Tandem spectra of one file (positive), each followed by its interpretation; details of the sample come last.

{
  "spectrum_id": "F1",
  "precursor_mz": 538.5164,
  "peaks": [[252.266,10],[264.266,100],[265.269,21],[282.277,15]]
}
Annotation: Ion formula C34H68NO3+; adduct and structure open. A better scan would help confirm this. Some main peaks are unassigned, so the spectrum may be mixed. Retention time: 651 s.

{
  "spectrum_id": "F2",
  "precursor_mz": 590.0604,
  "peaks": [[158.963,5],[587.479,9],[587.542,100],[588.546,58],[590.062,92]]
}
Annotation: Likely inorganic or metal-containing ion. (p = 0.80). Retention time: 613 s.

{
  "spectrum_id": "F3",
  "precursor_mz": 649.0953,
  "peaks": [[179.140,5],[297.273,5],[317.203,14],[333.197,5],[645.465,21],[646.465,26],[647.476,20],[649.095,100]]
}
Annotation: Likely inorganic or metal-containing ion. A better scan would help confirm this. (p = 0.78). Retention time: 599 s.

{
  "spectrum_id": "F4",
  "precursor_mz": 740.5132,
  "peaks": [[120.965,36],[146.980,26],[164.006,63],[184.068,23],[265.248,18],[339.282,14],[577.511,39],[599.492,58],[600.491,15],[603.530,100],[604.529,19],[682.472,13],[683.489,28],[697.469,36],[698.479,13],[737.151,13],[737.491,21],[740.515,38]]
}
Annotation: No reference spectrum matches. Formula: undetermined. Precursor loses C2H8NO4P to 599.492. Retention time: 592 s.

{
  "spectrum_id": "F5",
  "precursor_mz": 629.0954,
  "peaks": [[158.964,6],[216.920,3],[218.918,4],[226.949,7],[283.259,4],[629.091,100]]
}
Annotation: Likely inorganic or metal-containing ion. (p = 0.80). Retention time: 640 s.

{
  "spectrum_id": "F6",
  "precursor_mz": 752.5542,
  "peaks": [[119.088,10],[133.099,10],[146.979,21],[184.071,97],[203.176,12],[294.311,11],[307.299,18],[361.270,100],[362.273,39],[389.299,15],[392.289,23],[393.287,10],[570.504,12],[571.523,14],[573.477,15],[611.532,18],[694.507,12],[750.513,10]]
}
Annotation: Ion formula C43H79NO7P+; adduct and structure open. A better scan would help confirm this. Retention time: 611 s.

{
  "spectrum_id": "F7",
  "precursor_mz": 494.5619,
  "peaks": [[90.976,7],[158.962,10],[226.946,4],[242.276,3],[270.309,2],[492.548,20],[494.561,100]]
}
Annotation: Likely inorganic or metal-containing ion. A better scan would help confirm this. (p = 0.74). Retention time: 634 s.

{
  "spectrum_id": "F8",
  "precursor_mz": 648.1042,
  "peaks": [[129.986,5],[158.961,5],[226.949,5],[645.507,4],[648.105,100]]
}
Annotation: Likely inorganic or metal-containing ion. (p = 0.80). Retention time: 657 s.

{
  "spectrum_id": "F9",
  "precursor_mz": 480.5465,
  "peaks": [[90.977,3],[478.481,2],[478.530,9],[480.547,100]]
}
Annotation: Likely inorganic or metal-containing ion. (p = 0.80). Retention time: 638 s.

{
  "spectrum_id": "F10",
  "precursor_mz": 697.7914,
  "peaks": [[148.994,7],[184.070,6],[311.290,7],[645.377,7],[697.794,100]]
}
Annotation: Likely inorganic or metal-containing ion. A better scan would help confirm this. (p = 0.73). Retention time: 606 s.

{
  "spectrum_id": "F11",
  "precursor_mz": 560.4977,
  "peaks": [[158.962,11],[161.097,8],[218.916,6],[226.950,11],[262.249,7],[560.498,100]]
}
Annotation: Likely inorganic or metal-containing ion. A better scan would help confirm this. (p = 0.74). Retention time: 653 s.

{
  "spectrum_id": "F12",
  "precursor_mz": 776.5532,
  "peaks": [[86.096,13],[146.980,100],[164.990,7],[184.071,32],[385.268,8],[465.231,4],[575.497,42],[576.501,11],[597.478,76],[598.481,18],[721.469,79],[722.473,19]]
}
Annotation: Ion formula probably C45H79NO7P+. Retention time: 577 s.

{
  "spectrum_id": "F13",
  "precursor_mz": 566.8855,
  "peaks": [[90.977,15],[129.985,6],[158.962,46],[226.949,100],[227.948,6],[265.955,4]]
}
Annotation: Likely inorganic or metal-containing ion. (p = 0.80). Retention time: 652 s.

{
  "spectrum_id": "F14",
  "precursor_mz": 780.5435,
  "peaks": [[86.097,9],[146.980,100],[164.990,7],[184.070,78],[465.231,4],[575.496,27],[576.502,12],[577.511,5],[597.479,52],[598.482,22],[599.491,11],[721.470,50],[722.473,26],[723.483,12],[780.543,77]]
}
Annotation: Ion formula probably C44H77NO8P+. The selected precursor is its M+2 isotope peak. (p = 0.67). Retention time: 591 s.

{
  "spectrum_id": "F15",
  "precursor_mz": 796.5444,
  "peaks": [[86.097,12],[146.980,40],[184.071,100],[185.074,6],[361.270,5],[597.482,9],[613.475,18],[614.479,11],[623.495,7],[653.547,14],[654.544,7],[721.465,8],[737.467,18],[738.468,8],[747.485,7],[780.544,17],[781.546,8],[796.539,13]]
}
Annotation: Ion formula probably C42H80NNaO9P+. (p = 0.64). Retention time: 583 s.
Peaks:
86.097: C5H12N+
146.980: C3HNO6+•
361.270: C21H38NaO3+
796.539: C42H80NNaO9P+ (precursor)

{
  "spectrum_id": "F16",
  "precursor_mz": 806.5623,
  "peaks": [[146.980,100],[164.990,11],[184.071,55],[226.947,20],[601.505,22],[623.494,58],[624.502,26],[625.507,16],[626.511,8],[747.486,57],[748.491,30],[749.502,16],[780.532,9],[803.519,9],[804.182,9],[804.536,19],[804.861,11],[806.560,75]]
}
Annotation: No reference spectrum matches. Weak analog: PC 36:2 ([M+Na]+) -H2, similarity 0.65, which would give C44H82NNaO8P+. Formula: undetermined. Precursor loses C3H9N to 747.486. Retention time: 621 s.

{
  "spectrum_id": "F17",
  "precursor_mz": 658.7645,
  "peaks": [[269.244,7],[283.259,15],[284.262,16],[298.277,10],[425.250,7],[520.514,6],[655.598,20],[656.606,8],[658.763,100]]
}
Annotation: Likely inorganic or metal-containing ion. A better scan would help confirm this. (p = 0.51). Retention time: 582 s.

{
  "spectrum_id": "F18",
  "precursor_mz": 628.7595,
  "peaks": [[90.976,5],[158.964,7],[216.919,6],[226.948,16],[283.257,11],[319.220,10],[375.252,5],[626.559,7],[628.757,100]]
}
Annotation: Likely inorganic or metal-containing ion. (p = 0.65). Retention time: 639 s.

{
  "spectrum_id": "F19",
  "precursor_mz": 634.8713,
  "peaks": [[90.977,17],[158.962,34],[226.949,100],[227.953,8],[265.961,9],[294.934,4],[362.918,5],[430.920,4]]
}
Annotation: Likely inorganic or metal-containing ion. (p = 0.80). Retention time: 660 s.

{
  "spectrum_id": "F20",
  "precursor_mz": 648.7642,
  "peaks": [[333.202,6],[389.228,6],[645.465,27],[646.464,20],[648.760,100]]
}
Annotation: Likely inorganic or metal-containing ion. A better scan would help confirm this. (p = 0.78). Retention time: 598 s.

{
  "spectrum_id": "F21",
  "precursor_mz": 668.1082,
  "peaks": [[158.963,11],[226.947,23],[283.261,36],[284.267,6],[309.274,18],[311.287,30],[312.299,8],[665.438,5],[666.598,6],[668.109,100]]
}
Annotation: Likely inorganic or metal-containing ion. A better scan would help confirm this. (p = 0.78). Retention time: 609 s.

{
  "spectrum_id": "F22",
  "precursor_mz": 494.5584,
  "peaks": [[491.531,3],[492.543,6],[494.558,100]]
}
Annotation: Likely inorganic or metal-containing ion. A better scan would help confirm this. (p = 0.59). Retention time: 575 s.

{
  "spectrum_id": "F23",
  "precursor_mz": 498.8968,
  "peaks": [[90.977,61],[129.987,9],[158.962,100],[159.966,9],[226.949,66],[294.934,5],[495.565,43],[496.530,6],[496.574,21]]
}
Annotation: Likely inorganic or metal-containing ion. (p = 0.80). Retention time: 648 s.

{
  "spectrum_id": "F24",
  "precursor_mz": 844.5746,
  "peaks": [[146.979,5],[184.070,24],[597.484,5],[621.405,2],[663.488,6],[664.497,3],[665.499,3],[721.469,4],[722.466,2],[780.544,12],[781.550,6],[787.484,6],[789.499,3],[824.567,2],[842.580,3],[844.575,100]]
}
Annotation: Ion formula probably C45H83NO11P+. A better scan would help confirm this. Retention time: 600 s.

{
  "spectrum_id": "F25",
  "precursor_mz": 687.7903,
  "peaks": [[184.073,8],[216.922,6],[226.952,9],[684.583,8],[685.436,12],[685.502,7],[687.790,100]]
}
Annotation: Likely inorganic or metal-containing ion. (p = 0.80). Retention time: 624 s.

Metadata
Source: Mus musculus
MS platform: impact
Preparation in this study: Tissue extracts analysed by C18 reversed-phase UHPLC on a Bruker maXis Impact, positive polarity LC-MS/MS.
Sample: material: uterus; treatment: Candida colonization; method: C18 RP-UHPLC positive maXis Impact
